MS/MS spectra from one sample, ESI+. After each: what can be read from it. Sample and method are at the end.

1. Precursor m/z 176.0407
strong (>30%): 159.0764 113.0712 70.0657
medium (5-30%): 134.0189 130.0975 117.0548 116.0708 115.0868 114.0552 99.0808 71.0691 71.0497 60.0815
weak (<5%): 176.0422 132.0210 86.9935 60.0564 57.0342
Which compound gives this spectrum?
No annotation. RT = 0.3 min

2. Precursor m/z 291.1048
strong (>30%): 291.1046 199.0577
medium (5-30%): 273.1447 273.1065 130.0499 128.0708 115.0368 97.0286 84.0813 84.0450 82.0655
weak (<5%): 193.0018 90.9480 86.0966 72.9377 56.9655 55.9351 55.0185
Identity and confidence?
Small ions: 130.0499 C5H8NO3+, 128.0708 C6H10NO2+, 97.0286 C5H5O2+, 84.0813 C5H10N+, 84.0450 C4H6NO+, 82.0655 C5H8N+. Commonly read as 84.0813 (lysine or pipecolate immonium), though other structures fit. RT = 0.5 min

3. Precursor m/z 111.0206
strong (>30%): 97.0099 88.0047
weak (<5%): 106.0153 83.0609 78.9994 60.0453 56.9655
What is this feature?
Tentative composition C4H8KO+. Another ion of the same compound would help confirm this. Some main peaks are unassigned, so the spectrum may be mixed. RT = 2.4 min

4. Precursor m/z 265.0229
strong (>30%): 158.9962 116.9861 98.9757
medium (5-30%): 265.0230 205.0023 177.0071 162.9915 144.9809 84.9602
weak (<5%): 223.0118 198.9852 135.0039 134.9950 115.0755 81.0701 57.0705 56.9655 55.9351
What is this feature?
Likely calcium adduct ion: CaC7H13O8+. RT = 3.0 min

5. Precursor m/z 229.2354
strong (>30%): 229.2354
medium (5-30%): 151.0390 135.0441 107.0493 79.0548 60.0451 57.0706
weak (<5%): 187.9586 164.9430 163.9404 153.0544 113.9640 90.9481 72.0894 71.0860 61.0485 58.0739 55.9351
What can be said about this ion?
The ion is C14H30NO+. The selected precursor is its M+1 isotope peak. RT = 4.4 min

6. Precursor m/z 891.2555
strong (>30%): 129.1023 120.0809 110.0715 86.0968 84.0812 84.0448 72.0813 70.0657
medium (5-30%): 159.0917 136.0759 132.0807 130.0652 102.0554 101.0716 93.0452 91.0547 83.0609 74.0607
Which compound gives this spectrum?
Small ions: 159.0917 C10H11N2+, 136.0759 C8H10NO+, 132.0807 C9H10N+, 130.0652 C9H8N+, 120.0809 C8H10N+, 110.0715 C5H8N3+, 102.0554 C4H8NO2+, 101.0716 C4H9N2O+, 93.0452 C5H5N2+, 91.0547 C7H7+, 86.0968 C5H12N+, 84.0812 C5H10N+, 84.0448 C4H6NO+, 83.0609 C4H7N2+, 74.0607 C3H8NO+, 72.0813 C4H10N+, 70.0657 C4H8N+. Commonly read as 136.0759 (tyrosine immonium), 120.0809 (phenylalanine immonium), 110.0715 (histidine immonium), though other structures fit. RT = 4.5 min

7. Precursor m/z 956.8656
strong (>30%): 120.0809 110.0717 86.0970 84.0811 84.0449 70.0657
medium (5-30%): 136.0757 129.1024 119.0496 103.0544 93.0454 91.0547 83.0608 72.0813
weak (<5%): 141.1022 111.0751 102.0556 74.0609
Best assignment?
Small ions: 129.1024 C6H13N2O+, 120.0809 C8H10N+, 110.0717 C5H8N3+, 103.0544 C8H7+, 93.0454 C5H5N2+, 91.0547 C7H7+, 86.0970 C5H12N+, 84.0811 C5H10N+, 84.0449 C4H6NO+, 83.0608 C4H7N2+, 72.0813 C4H10N+, 70.0657 C4H8N+. Commonly read as 120.0809 (phenylalanine immonium), 110.0717 (histidine immonium), 86.0970 (leucine or isoleucine immonium), though other structures fit. RT = 4.6 min

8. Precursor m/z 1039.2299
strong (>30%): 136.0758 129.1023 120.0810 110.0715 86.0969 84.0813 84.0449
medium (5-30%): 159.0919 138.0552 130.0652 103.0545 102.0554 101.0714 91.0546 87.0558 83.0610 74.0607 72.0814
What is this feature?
Small ions: 159.0919 C10H11N2+, 138.0552 C7H8NO2+, 130.0652 C9H8N+, 120.0810 C8H10N+, 110.0715 C5H8N3+, 103.0545 C8H7+, 102.0554 C4H8NO2+, 101.0714 C4H9N2O+, 91.0546 C7H7+, 87.0558 C3H7N2O+, 86.0969 C5H12N+, 84.0813 C5H10N+, 84.0449 C4H6NO+, 83.0610 C4H7N2+, 74.0607 C3H8NO+, 72.0814 C4H10N+. Commonly read as 120.0810 (phenylalanine immonium), 110.0715 (histidine immonium), 86.0969 (leucine or isoleucine immonium), though other structures fit. RT = 5.1 min

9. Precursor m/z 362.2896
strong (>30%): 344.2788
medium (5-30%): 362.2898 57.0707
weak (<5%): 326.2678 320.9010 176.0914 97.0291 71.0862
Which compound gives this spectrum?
The ion is C19H40NO5+. RT = 5.1 min

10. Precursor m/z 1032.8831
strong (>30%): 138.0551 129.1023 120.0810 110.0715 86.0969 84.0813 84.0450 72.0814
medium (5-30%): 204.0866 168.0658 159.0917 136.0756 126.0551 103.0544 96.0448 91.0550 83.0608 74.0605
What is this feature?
Small ions: 159.0917 C10H11N2+, 120.0810 C8H10N+, 110.0715 C5H8N3+, 103.0544 C8H7+, 96.0448 C5H6NO+, 91.0550 C7H7+, 86.0969 C5H12N+, 84.0813 C5H10N+, 84.0450 C4H6NO+, 83.0608 C4H7N2+, 74.0605 C3H8NO+, 72.0814 C4H10N+. Commonly read as 120.0810 (phenylalanine immonium), 110.0715 (histidine immonium), 91.0550 (benzyl or tropylium), though other structures fit. RT = 5.2 min

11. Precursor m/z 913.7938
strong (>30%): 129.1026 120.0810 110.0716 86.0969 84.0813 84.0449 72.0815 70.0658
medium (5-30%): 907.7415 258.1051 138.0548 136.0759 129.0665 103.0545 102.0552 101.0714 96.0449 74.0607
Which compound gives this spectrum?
Small ions: 136.0759 C8H10NO+, 129.1026 C6H13N2O+, 129.0665 C5H9N2O2+, 120.0810 C8H10N+, 110.0716 C5H8N3+, 103.0545 C8H7+, 102.0552 C4H8NO2+, 101.0714 C4H9N2O+, 96.0449 C5H6NO+, 86.0969 C5H12N+, 84.0813 C5H10N+, 84.0449 C4H6NO+, 74.0607 C3H8NO+, 72.0815 C4H10N+, 70.0658 C4H8N+. Commonly read as 120.0810 (phenylalanine immonium), 110.0716 (histidine immonium), 86.0969 (leucine or isoleucine immonium), though other structures fit. RT = 5.3 min

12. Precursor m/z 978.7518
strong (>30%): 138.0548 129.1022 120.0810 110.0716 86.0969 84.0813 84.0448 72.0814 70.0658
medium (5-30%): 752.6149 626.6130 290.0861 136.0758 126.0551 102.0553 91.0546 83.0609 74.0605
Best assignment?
Small ions: 126.0551 C6H8NO2+, 120.0810 C8H10N+, 110.0716 C5H8N3+, 102.0553 C4H8NO2+, 91.0546 C7H7+, 86.0969 C5H12N+, 84.0813 C5H10N+, 84.0448 C4H6NO+, 83.0609 C4H7N2+, 74.0605 C3H8NO+, 72.0814 C4H10N+, 70.0658 C4H8N+. Commonly read as 120.0810 (phenylalanine immonium), 110.0716 (histidine immonium), 84.0813 (lysine or pipecolate immonium), though other structures fit. RT = 5.5 min

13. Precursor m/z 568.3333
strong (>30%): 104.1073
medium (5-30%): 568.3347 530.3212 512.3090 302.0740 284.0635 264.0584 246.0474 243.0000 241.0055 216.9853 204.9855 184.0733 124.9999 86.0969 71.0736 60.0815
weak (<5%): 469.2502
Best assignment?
Small ions: 104.1073 C5H14NO+, 86.0969 C5H12N+, 60.0815 C3H10N+. Commonly read as 104.1073 (choline), though other structures fit. RT = 7.2 min

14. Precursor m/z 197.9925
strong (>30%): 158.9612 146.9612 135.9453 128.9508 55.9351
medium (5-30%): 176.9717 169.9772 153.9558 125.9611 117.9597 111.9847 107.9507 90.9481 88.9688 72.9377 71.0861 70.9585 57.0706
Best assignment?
Likely inorganic or metal-containing ion. RT = 7.3 min

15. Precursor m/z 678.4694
strong (>30%): 184.0733 [C5H15NO4P+]
medium (5-30%): 124.9999 [C2H6O4P+] 86.0969 [C5H12N+] 60.0815 [C3H10N+]
weak (<5%): 678.4701 [C35H69NO9P+ (precursor)] 410.1801 98.9844 [H4O4P+] 71.0736
What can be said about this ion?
C35H69NO9P+; most likely C35H68NO9P as [M+H]+. No structure assigned. Likely class: Glycerophospholipids. RT = 8.4 min

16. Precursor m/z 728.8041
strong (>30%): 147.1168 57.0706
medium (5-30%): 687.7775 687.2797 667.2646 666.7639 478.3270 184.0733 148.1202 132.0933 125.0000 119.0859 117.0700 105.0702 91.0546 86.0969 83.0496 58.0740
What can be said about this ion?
Small ions: 147.1168 C11H15+, 119.0859 C9H11+, 117.0700 C9H9+, 105.0702 C8H9+, 91.0546 C7H7+, 86.0969 C5H12N+, 83.0496 C5H7O+, 57.0706 C4H9+. Commonly read as 91.0546 (benzyl or tropylium), though other structures fit. RT = 8.5 min

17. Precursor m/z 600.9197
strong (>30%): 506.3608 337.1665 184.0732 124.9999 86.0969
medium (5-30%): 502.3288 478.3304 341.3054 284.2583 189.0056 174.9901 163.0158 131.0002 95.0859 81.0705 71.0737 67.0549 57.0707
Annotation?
Small ions: 95.0859 C7H11+, 86.0969 C5H12N+, 81.0705 C6H9+, 67.0549 C5H7+, 57.0707 C4H9+. RT = 8.7 min

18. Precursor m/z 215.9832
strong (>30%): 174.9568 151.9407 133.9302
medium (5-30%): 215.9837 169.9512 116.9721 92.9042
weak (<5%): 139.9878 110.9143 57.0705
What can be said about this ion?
Likely inorganic or metal-containing ion. RT = 8.7 min

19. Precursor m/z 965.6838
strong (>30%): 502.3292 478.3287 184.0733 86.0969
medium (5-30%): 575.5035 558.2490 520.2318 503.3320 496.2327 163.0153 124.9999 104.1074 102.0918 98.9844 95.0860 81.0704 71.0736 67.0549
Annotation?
Small ions: 104.1074 C5H14NO+, 102.0918 C5H12NO+, 95.0860 C7H11+, 86.0969 C5H12N+, 81.0704 C6H9+, 67.0549 C5H7+. Commonly read as 104.1074 (choline), though other structures fit. RT = 8.7 min

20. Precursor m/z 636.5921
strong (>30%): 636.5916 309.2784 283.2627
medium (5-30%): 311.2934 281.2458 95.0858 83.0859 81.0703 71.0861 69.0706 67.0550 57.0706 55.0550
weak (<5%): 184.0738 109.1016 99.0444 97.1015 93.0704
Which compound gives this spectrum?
Formula candidates: C40H78NO4+, score 0.89. If C40H78NO4+: main product ions: 309.2784 C20H37O2+, 283.2627 C18H35O2+, 95.0858 C7H11+, 83.0859 C6H11+, 81.0703 C6H9+, 71.0861 C5H11+, 69.0706 C5H9+, 67.0550 C5H7+, 57.0706 C4H9+, 55.0550 C4H7+. RT = 9.4 min

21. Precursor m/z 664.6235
strong (>30%): 664.6237 [C42H82NO4+ (precursor)] 311.2939 [C20H39O2+] 309.2782 [C20H37O2+]
medium (5-30%): 97.1017 [C7H13+] 95.0859 [C7H11+] 83.0860 [C6H11+] 81.0704 [C6H9+] 73.0290 [C3H5O2+] 71.0860 [C5H11+] 70.0235 69.0704 [C5H9+] 67.0549 [C5H7+] 57.0706 [C4H9+] 55.0550 [C4H7+]
weak (<5%): 109.1018 99.0445 93.0703 85.1017
What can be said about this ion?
C42H82NO4+; most likely C42H82NO4 as [M]+. No structure assigned. Likely class: Fatty Acyls. RT = 9.8 min.
Chance of each structure for C42H82NO4 [M]+: 20% CCCCCCCCC=CCCCCCCCC(=O)OCC[N+](C)(C)CCOC(=O)CCCCCCCCCCCCCCCCC (in silico); 80% none of these

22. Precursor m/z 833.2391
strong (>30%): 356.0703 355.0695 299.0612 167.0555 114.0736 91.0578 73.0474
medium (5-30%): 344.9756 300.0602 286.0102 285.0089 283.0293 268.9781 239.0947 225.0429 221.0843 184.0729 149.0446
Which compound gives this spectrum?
Likely siloxane background ion. RT = 10.6 min

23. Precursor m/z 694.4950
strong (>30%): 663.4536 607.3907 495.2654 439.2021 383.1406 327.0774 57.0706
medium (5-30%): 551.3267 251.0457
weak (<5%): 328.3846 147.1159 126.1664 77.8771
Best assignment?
Neutral losses: CH5N to 663.4536. Small ions: 57.0706 C4H9+. RT = 11.2 min

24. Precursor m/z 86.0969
strong (>30%): 86.0969 [C5H12N+ (precursor)] 71.0736
medium (5-30%): 58.0659 [C3H8N+] 56.0502 [C3H6N+]
weak (<5%): 70.0658 69.0705 [C5H9+] 69.0341
Which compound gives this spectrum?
Tentative composition C5H12N+. RT = 12.1 min.
Chance of each structure: 17% n,n,n-trimethylethenaminium, C=C[N+](C)(C)C as [M]+; 7% diethyl(methanidylidene)azanium, [CH-]=[N+](CC)CC as [M+H]+; 3% N-ethenyl-N-methylethanamine, C=CN(C)CC as [M+H]+; 73% none of these

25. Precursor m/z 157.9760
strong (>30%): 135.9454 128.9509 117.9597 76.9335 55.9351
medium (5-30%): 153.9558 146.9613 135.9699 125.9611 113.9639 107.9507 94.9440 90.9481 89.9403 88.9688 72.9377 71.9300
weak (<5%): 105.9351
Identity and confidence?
Likely inorganic or metal-containing ion. RT = 12.2 min

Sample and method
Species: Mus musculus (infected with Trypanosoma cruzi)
Instrument: Q Exactive
Preparation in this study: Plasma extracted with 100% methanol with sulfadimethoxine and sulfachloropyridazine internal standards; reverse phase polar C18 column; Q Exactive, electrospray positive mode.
Run details: material: blood plasma; latitude and longitude as deposited: 35.19 N, 97.44 W; treatment: vehicle; extract: methanol (100%); method: polar C18, positive mode, Q Exactive; health: chronic Chagas disease
Project: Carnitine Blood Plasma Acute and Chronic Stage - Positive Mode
